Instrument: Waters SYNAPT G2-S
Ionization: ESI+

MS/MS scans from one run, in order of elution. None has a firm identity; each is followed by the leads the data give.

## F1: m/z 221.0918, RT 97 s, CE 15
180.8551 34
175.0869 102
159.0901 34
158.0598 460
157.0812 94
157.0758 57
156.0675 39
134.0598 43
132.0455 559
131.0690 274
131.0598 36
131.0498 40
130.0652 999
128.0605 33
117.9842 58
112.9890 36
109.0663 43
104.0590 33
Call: Peaks explained: 175.0869 C10H11N2O+, 158.0598 C10H8NO+, 132.0455 C8H6NO+, 130.0652 C9H8N+. [M+H]+ of C11H12N2O3; best candidate, uncertain: Oxindolylalanine, NC(CC1C(=O)Nc2ccccc21)C(=O)O.
Structure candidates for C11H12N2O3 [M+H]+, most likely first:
  0.52 Oxindolylalanine, NC(CC1C(=O)Nc2ccccc21)C(=O)O
  0.03 2-amino-3-(3-hydroxyindol-3-yl)propanoic acid, NC(CC1(O)C=Nc2ccccc21)C(=O)O
  0.03 NC1CC2(O)C(O)c3ccccc3N2C1=O (in silico)
  0.42 something else

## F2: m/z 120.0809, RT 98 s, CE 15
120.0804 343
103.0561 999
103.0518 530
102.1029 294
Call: Ion formula C8H10N+; adduct and structure open. A better scan would help confirm this.

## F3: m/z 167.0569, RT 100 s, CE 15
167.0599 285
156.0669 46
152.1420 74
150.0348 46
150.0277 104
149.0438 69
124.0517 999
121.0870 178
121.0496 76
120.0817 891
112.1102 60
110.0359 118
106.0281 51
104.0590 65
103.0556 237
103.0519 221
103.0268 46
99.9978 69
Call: Fragments: 124.0517 C5H6N3O+, 121.0496 C5H5N4+, 110.0359 C4H4N3O+. Likely formula C6H6N4O2 ([M+H]+, ion C6H7N4O2+).

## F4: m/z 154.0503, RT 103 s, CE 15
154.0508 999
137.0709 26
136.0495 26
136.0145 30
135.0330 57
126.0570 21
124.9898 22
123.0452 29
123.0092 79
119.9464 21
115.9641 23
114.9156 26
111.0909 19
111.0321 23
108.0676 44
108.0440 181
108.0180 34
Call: Best ion formula, uncertain: C7H8NO3+.

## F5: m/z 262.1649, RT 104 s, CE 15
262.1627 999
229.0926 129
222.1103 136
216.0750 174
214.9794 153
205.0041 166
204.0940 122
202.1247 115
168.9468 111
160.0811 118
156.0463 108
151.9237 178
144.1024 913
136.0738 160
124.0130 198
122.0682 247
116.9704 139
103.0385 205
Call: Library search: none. Formula: undetermined. Low-mass fragments fit 103.0385 C4H7O3+.

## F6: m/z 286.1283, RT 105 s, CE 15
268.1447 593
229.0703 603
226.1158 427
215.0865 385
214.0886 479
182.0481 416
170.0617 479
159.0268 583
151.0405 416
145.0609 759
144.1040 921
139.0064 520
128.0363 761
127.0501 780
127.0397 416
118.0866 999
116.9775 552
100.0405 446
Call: Best ion formula, uncertain: C13H20NO6+. A better scan would help confirm this. Some main peaks are unassigned, so the spectrum may be mixed.

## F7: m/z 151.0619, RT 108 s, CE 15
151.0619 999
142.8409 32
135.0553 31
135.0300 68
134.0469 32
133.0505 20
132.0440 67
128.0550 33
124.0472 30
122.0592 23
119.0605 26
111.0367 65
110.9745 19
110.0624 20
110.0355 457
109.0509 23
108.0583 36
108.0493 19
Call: Ion formula C6H7N4O+; adduct and structure open. A better scan would help confirm this.

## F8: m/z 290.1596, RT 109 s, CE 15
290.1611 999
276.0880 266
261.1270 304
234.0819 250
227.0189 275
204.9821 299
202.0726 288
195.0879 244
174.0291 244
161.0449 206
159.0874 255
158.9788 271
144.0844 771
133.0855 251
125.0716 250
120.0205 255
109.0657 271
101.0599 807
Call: Best ion formula, uncertain: C13H24NO6+. A better scan would help confirm this. Some main peaks are unassigned, so the spectrum may be mixed.

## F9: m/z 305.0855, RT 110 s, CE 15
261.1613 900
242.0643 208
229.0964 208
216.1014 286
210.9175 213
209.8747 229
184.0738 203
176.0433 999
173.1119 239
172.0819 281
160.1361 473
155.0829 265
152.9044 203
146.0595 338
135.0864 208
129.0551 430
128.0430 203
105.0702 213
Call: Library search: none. Formula: undetermined. Neutral losses: C5H7NO3 to 176.0433, C6H8O6 to 129.0551. Low-mass fragments fit 105.0702 C8H9+.

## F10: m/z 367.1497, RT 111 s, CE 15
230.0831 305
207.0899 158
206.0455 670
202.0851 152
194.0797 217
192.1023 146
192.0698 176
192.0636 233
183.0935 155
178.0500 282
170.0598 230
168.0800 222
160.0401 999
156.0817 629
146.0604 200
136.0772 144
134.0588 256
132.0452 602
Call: [M+H]+ of C17H22N2O7; a weak lead is 1-beta-D-Glucopyranosyl-L-tryptophan, NC(Cc1cn(C2OC(CO)C(O)C(O)C2O)c2ccccc12)C(=O)O or something close to it. A better scan would help confirm this.
Structure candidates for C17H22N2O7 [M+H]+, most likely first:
  0.09 Tryptophan 2-C-mannoside, NC(Cc1c(C2OC(CO)C(O)C(O)C2O)[nH]c2ccccc12)C(=O)O
  0.05 1-beta-D-Glucopyranosyl-L-tryptophan, NC(Cc1cn(C2OC(CO)C(O)C(O)C2O)c2ccccc12)C(=O)O
  0.86 something else

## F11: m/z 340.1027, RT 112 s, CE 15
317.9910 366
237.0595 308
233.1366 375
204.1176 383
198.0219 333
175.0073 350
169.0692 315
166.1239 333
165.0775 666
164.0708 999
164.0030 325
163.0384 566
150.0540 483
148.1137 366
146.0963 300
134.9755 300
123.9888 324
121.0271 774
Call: Best ion formula, uncertain: C15H18NO8+. A better scan would help confirm this.

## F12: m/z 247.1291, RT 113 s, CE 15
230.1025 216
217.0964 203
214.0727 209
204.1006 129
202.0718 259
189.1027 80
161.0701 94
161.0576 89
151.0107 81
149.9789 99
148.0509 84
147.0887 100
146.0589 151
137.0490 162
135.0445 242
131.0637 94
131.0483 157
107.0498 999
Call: Best ion formula, uncertain: C10H19N2O5+. A better scan would help confirm this.

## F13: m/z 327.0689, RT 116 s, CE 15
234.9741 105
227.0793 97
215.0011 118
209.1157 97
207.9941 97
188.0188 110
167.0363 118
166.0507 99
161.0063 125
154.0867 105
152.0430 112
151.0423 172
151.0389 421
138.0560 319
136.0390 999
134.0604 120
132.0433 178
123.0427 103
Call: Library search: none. Formula: undetermined. Neutral losses: C6H8O6 to 151.0389. Low-mass fragments fit 138.0560 C7H8NO2+.

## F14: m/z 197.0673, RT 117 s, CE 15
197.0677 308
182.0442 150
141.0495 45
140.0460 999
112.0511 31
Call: [M+H]+ of C7H8N4O3; best candidate, uncertain: 1,7-dimethyluric acid, Cn1c(=O)[nH]c2[nH]c(=O)n(C)c2c1=O. Class: Imidazopyrimidines.
Structure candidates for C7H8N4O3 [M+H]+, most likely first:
  0.59 1,7-dimethyluric acid, Cn1c(=O)[nH]c2[nH]c(=O)n(C)c2c1=O
  0.03 6,8-dihydroxy-3,7-dimethylpurin-2-one, Cn1c(=O)[nH]c(=O)c2c1[nH]c(=O)n2C
  0.38 something else

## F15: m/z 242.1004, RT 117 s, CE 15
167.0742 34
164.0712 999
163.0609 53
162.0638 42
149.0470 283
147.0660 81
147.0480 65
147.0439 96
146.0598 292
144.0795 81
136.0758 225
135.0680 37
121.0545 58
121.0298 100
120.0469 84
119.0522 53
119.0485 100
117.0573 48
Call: [M+Na]+ of C9H17NO5, probably pantothenic acid, CC(C)(CO)C(O)C(=O)NCCC(=O)O. Another ion of the same compound would help confirm this.

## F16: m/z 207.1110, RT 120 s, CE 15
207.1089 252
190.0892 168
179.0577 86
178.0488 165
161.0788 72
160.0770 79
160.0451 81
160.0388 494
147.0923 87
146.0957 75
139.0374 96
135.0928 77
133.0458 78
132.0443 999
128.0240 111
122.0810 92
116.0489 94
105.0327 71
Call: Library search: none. Tentative formulas, best first: C11H15N2O2+ (score 0.13, explains 42%).

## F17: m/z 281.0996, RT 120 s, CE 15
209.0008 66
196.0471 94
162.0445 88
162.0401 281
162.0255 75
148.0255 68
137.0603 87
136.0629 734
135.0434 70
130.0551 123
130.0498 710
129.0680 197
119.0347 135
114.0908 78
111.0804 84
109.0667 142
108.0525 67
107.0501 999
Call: Likely formula C10H12N6O4 ([M+H]+, ion C10H13N6O4+). A better scan would help confirm this.
Structure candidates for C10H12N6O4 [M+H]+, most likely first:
  0.15 3-hydroxy-2-(7H-purin-6-ylcarbamoylamino)butanoic acid, CC(O)C(NC(=O)Nc1ncnc2nc[nH]c12)C(=O)O
  0.85 something else

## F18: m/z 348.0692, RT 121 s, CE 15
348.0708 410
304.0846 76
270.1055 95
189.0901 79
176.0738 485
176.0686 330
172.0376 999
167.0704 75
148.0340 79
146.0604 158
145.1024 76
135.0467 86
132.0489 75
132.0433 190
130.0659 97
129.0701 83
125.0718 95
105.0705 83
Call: Likely formula C14H15NO8 ([M+Na]+, ion C14H15NNaO8+). Class: Organooxygen compounds. A better scan would help confirm this.

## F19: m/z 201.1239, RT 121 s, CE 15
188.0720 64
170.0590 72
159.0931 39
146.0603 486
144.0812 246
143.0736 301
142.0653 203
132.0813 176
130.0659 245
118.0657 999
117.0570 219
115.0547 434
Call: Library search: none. Tentative formulas, best first: C9H17N2O3+ (score 0.25, explains 45%).

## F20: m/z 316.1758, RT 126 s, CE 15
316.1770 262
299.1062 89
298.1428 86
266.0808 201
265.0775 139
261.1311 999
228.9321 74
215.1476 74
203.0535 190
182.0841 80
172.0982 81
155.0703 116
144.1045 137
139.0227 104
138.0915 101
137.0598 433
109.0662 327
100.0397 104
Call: Best ion formula, uncertain: C15H26NO6+. A better scan would help confirm this.

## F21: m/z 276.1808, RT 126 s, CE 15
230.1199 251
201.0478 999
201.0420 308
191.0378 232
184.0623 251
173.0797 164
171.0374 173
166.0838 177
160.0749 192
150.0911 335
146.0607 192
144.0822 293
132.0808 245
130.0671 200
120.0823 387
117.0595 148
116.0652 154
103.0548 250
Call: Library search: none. Formula: undetermined. Low-mass fragments fit 103.0548 C8H7+.

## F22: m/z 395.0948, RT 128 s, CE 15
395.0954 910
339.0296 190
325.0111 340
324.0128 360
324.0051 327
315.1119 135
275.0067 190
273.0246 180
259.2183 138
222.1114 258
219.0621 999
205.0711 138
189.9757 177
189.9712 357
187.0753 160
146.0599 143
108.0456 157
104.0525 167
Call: Best ion formula, uncertain: C16H20NaO10+. A better scan would help confirm this. Some main peaks are unassigned, so the spectrum may be mixed.

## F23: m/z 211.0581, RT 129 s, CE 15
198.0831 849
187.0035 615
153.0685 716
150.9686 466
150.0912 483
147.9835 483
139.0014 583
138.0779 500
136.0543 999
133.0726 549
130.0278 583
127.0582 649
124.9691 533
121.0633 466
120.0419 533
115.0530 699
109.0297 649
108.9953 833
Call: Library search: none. Formula: undetermined.

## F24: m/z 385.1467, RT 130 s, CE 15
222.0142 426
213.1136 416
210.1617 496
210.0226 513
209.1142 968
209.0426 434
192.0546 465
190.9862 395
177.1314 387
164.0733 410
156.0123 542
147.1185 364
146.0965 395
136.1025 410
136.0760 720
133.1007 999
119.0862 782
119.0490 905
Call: Ion formula C16H26NaO9+; adduct and structure open. A better scan would help confirm this. Some main peaks are unassigned, so the spectrum may be mixed.

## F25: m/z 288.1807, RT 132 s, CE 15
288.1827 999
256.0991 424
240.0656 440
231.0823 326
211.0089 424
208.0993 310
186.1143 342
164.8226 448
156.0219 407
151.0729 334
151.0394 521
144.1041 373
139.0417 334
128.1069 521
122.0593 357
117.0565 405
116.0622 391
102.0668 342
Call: Best ion formula, uncertain: C14H26NO5+. This spectrum alone may not be enough to confirm it. Some main peaks are unassigned, so the spectrum may be mixed.
